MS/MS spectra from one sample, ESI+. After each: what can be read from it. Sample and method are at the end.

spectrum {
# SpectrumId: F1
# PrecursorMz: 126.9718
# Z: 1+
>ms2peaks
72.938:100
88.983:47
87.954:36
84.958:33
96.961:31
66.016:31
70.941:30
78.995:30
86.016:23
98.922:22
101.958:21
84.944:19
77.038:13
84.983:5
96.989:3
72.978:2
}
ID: Likely inorganic or metal-containing ion. Confidence 0.65. RT 5 s.

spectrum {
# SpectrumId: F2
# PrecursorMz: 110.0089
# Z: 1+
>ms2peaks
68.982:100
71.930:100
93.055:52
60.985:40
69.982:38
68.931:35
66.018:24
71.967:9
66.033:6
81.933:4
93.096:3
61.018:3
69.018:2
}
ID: Likely inorganic or metal-containing ion. Confidence 0.65. RT 6 s.

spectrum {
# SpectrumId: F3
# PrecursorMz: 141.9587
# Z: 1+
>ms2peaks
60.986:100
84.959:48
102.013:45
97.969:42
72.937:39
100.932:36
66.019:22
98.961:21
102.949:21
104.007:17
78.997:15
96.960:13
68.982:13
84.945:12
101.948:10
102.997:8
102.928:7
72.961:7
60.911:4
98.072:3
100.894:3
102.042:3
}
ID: Likely inorganic or metal-containing ion. Confidence 0.80. RT 8 s.

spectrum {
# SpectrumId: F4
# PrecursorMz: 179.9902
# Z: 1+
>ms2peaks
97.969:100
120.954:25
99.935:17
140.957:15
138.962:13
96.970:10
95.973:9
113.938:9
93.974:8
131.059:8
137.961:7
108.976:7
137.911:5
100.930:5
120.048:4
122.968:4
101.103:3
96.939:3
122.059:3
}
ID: Likely inorganic or metal-containing ion. Confidence 0.80. RT 10 s.

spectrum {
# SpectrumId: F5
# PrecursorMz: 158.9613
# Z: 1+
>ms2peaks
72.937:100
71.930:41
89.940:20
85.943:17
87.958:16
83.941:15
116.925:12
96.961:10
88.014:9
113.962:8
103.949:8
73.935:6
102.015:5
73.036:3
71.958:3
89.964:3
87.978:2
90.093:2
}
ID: Likely inorganic or metal-containing ion. Confidence 0.80. RT 10 s.

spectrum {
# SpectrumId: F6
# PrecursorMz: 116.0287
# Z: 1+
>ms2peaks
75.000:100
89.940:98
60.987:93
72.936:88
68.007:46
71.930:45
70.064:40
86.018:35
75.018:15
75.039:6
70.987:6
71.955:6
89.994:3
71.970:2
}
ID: Neutral losses: CH2O to 86.018. RT 11 s.

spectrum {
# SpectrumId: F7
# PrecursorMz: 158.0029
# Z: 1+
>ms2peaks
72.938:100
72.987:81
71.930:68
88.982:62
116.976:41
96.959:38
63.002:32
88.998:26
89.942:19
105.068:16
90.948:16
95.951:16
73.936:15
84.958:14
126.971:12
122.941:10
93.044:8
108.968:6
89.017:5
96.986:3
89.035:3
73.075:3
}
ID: Likely inorganic or metal-containing ion. Confidence 0.80. RT 11 s.

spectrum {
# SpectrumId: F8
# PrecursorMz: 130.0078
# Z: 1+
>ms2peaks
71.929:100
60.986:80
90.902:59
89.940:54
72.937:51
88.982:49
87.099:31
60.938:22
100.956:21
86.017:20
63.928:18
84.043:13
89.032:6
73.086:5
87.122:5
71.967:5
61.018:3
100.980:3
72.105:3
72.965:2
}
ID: Likely inorganic or metal-containing ion. Confidence 0.80. RT 13 s.

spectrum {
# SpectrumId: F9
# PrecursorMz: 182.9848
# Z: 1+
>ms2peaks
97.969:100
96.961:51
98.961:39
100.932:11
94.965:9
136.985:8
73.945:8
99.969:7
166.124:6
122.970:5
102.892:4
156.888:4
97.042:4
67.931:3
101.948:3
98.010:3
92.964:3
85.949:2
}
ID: Likely inorganic or metal-containing ion. Confidence 0.80. RT 13 s.

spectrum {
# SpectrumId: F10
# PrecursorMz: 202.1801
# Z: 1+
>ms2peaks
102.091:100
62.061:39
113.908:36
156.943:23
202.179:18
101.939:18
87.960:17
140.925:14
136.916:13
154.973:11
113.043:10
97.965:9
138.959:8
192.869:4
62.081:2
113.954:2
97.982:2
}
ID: [M+H]+ of C11H23NO2, probably 4-Hydroxy-1-(2-hydroxyethyl)-2,2,6,6-tetramethylpiperidine, CC1(C)CC(O)CC(C)(C)N1CCO. RT 14 s.

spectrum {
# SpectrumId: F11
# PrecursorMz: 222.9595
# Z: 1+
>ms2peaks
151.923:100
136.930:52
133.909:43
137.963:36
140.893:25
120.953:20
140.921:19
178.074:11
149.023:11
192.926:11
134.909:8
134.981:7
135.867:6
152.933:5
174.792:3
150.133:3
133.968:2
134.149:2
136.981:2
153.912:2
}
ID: Likely inorganic or metal-containing ion. Confidence 0.65. RT 16 s.

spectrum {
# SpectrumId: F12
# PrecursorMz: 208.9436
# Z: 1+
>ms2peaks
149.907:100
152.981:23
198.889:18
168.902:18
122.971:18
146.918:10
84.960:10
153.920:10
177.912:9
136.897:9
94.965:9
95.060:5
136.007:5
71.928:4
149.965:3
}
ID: Likely inorganic or metal-containing ion. Confidence 0.65. RT 16 s.

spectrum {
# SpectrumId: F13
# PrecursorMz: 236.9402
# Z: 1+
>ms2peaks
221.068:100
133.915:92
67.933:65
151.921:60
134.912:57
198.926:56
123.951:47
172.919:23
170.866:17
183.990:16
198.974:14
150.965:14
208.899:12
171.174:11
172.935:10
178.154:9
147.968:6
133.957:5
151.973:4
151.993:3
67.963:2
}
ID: Likely inorganic or metal-containing ion. Confidence 0.65. RT 16 s.

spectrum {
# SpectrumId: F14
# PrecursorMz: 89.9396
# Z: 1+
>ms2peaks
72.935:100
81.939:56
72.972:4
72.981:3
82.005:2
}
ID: Likely inorganic or metal-containing ion. Confidence 0.80. RT 18 s.

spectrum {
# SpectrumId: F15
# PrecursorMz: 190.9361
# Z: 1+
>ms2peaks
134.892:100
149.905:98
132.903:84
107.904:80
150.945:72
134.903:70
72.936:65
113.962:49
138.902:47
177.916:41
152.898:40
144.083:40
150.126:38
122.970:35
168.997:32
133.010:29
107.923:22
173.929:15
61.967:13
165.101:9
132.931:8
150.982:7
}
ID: Likely inorganic or metal-containing ion. Confidence 0.65. RT 19 s.

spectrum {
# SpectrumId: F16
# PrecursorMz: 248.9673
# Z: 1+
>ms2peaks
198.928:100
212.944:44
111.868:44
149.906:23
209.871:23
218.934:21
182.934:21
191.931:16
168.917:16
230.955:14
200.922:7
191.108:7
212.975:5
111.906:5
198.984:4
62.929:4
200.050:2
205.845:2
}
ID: Likely inorganic or metal-containing ion. Confidence 0.65. RT 19 s.

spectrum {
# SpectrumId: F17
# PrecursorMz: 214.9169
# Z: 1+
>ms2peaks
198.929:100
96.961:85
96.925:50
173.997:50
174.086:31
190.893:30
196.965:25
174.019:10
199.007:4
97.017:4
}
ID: Likely inorganic or metal-containing ion. Confidence 0.65. RT 19 s.

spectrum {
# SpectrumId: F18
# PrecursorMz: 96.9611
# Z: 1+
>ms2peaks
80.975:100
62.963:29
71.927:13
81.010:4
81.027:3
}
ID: Likely inorganic or metal-containing ion. This scan alone may not settle the call. Confidence 0.77. RT 21 s.

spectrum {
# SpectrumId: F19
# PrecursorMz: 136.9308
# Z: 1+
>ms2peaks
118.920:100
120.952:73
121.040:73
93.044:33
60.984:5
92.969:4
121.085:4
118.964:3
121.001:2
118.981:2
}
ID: Neutral losses: H2O to 118.920. RT 21 s.

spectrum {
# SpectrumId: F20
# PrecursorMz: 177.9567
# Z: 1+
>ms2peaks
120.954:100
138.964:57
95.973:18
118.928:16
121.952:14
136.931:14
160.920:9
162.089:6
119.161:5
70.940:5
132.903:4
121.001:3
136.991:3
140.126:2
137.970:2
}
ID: Likely inorganic or metal-containing ion. This scan alone may not settle the call. Confidence 0.78. RT 24 s.

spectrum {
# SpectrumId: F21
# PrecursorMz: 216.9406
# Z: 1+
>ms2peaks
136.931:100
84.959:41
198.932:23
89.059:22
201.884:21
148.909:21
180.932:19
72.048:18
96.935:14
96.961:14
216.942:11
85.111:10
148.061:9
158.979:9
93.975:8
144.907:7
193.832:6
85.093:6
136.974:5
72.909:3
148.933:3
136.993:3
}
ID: Likely inorganic or metal-containing ion. Confidence 0.65. RT 24 s.

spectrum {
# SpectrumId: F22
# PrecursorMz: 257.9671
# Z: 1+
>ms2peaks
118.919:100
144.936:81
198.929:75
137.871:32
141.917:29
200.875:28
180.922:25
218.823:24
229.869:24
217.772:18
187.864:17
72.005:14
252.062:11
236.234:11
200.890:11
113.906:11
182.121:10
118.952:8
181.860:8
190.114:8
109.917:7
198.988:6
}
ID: Likely inorganic or metal-containing ion. Confidence 0.65. RT 24 s.

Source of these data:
Organism: Homo sapiens
MS platform: 6540 Q-TOF LC/MS
Preparation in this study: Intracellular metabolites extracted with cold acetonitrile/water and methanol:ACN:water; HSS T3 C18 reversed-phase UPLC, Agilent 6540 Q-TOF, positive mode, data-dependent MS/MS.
Time: 16 h
Treatment: anti-CD3/CD28 antibodies
Material: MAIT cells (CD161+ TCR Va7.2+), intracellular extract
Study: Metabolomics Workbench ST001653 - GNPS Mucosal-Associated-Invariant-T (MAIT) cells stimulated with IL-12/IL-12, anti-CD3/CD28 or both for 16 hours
